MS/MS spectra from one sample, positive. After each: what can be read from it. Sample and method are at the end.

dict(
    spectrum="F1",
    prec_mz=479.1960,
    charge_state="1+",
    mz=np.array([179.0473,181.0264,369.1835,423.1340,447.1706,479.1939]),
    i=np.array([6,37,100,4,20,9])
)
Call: Losses from the precursor: CH4O to 447.1706. Candidate ion formulas, none certain: C21H37O8P2+, score 0.25. Retention 327 s.

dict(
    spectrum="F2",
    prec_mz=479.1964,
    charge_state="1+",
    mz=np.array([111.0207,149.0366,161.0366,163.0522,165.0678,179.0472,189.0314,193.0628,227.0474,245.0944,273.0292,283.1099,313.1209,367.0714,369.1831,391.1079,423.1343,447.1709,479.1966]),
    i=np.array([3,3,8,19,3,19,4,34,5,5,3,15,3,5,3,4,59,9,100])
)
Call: Best ion formula, uncertain: C21H37O8P2+. (p = 0.58). Retention 364 s.
Assigned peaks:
m/z 111.0207 C2H8O3P+
m/z 149.0366 C5H10O3P+
m/z 161.0366 C6H10O3P+
m/z 163.0522 C6H12O3P+
m/z 165.0678 C6H14O3P+
m/z 179.0472 C6H12O4P+
m/z 189.0314 C7H10O4P+
m/z 193.0628 C7H14O4P+
m/z 227.0474 C10H12O4P+
m/z 245.0944 C11H18O4P+
m/z 273.0292 C7H15O7P2+
m/z 283.1099 C14H20O4P+
m/z 313.1209 C15H22O5P+
m/z 367.0714 C13H21O8P2+
m/z 369.1831 C19H30O5P+
m/z 391.1079 C16H25O7P2+ loss of C5H12O
m/z 423.1343 C17H29O8P2+ loss of C4H8
m/z 447.1709 C20H33O7P2+ loss of CH4O
m/z 479.1966 C21H37O8P2+ (precursor)

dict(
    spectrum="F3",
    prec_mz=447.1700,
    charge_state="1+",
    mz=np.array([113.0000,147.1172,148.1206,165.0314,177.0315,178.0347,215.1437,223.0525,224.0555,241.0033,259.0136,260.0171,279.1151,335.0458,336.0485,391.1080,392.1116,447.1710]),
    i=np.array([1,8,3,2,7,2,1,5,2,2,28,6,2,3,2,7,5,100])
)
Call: Losses from the precursor: C4H8 to 391.1080. Low-mass fragments fit 147.1172 C11H15+. Retention 398 s.

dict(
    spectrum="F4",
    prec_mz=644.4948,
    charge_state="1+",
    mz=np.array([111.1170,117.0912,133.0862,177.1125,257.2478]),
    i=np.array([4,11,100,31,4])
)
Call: [M+NH4]+ of C32H66O11; a weak lead is CCCCCCCCCCCCOCCOCCOCCOCCOCCOCCOCCOCCOCCOCCO or something close to it. (p = 0.70). Retention 419 s.
Chance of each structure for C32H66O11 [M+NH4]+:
CCCCCCCCCCCCOCCOCCOCCOCCOCCOCCOCCOCCOCCOCCO: 0.70
other: 0.30
Assigned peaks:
m/z 111.1170 C8H15+
m/z 117.0912 C6H13O2+
m/z 133.0862 C6H13O3+
m/z 177.1125 C8H17O4+
m/z 257.2478 C16H33O2+

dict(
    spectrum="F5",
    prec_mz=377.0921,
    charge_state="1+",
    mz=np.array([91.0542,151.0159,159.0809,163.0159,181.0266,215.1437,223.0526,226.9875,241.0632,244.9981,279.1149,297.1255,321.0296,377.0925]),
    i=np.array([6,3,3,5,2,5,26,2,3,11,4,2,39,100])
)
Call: Losses from the precursor: C4H8 to 321.0296, H3PO4 to 279.1149. Low-mass fragments fit 91.0542 C7H7+. Possible markers: 91.0542 (benzyl or tropylium). Retention 449 s.

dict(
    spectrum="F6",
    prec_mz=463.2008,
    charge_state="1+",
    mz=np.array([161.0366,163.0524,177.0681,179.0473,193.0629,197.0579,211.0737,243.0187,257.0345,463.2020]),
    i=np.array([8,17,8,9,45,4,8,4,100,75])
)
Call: Candidate ion formulas, none certain: C21H37O7P2+, score 0.37; C26H33NaO4P+, score 0.08. Retention 473 s.

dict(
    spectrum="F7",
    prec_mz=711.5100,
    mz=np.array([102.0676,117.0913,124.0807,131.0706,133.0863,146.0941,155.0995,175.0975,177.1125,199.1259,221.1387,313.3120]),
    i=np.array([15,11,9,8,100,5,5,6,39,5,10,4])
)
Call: Low-mass fragments fit 133.0863 C6H13O3+, 131.0706 C6H11O3+, 117.0913 C6H13O2+. Possible markers: 133.0863 (polyethylene glycol unit). Retention 500 s.

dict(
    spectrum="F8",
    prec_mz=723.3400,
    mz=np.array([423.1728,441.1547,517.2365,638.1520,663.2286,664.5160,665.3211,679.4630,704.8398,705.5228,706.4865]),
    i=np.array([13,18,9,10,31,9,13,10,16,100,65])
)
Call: Best ion formula, uncertain: C35H58NaO10P2+. Another ion of the same compound would help confirm this. Retention 513 s.

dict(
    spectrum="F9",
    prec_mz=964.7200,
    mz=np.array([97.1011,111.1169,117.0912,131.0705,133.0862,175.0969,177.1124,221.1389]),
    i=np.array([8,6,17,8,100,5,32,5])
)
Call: Low-mass fragments fit 133.0862 C6H13O3+, 131.0705 C6H11O3+, 117.0912 C6H13O2+, 111.1169 C8H15+, 97.1011 C7H13+. Possible markers: 133.0862 (polyethylene glycol unit). Retention 546 s.

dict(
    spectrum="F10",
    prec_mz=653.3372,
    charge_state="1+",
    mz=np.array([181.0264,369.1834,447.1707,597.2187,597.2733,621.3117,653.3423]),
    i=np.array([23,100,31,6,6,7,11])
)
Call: Candidate ion formulas, none certain: C34H55O8P2+, score 0.29. Retention 581 s.

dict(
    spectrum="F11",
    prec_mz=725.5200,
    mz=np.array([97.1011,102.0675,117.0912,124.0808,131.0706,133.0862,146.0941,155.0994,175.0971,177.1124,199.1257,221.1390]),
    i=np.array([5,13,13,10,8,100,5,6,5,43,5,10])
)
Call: Low-mass fragments fit 133.0862 C6H13O3+, 131.0706 C6H11O3+, 117.0912 C6H13O2+. Possible markers: 133.0862 (polyethylene glycol unit). Retention 589 s.

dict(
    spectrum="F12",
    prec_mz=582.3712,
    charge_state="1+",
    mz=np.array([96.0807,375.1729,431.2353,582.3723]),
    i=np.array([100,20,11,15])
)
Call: Low-mass fragments fit 96.0807 C6H10N+. Candidate ion formulas, none certain: C35H53NO4P+, score 0.21. Retention 607 s.

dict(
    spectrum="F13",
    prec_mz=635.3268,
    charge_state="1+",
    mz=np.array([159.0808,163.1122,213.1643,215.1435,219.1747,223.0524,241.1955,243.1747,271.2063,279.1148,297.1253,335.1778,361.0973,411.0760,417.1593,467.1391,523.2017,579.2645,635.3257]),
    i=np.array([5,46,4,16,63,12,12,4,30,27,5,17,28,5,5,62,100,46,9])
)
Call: Losses from the precursor: C4H8 to 579.2645. Low-mass fragments fit 163.1122 C11H15O+. Candidate ion formulas, none certain: C34H53O7P2+, score 0.24. Retention 617 s.

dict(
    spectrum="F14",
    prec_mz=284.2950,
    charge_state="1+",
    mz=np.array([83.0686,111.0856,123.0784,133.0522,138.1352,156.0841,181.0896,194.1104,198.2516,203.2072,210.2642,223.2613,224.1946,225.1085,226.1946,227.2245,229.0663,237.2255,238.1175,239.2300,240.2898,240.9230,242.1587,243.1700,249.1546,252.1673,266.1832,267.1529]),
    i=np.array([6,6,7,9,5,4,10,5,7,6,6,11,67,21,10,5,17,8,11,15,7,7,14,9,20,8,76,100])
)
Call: Best ion formula, uncertain: C18H38NO+. Retention 628 s.

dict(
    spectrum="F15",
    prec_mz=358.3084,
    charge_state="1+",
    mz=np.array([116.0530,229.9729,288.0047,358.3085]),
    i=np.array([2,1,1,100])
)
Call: The ion is C22H41NNaO+. Another ion of the same compound would help confirm this. Retention 716 s.

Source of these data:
Instrument: LTQ Velos ETD
Preparation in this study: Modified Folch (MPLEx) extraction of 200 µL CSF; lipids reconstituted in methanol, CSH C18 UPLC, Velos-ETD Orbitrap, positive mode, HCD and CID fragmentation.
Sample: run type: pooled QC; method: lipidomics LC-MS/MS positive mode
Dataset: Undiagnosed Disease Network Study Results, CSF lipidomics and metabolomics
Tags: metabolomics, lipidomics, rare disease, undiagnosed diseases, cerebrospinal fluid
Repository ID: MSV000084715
